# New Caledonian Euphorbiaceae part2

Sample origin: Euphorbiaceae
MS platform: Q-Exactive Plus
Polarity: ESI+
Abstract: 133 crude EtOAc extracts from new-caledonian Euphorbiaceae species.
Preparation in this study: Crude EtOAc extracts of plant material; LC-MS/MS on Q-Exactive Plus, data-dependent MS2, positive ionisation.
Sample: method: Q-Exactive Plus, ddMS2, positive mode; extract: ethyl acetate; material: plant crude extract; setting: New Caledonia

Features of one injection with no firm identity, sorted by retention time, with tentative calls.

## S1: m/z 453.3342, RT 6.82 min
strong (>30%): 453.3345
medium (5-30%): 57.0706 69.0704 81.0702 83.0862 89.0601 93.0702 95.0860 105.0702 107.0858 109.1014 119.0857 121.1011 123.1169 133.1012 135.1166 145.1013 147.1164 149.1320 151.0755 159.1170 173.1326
By mass alone: 173.1326 C13H17+, 159.1170 C12H15+, 145.1013 C11H13+, 135.1166 C10H15+, 123.1169 C9H15+, 119.0857 C9H11+, 109.1014 C8H13+, 107.0858 C8H11+, 105.0702 C8H9+, 95.0860 C7H11+, 93.0702 C7H9+, 89.0601 C4H9O2+, 83.0862 C6H11+, 81.0702 C6H9+, 69.0704 C5H9+.

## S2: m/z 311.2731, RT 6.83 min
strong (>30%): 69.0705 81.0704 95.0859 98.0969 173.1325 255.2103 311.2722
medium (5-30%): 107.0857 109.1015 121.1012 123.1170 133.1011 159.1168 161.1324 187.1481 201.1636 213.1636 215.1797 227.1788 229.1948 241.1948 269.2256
By mass alone: 173.1325 C13H17+, 161.1324 C12H17+, 159.1168 C12H15+, 123.1170 C9H15+, 109.1015 C8H13+, 107.0857 C8H11+, 98.0969 C6H12N+, 95.0859 C7H11+, 81.0704 C6H9+, 69.0705 C5H9+.

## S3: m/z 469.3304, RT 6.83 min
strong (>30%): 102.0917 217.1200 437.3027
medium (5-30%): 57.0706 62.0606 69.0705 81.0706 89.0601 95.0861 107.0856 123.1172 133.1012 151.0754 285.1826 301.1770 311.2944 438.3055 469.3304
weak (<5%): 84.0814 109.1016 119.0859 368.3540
By mass alone: 123.1172 C9H15+, 107.0856 C8H11+, 102.0917 C5H12NO+, 95.0861 C7H11+, 89.0601 C4H9O2+, 69.0705 C5H9+, 62.0606 C2H8NO+.
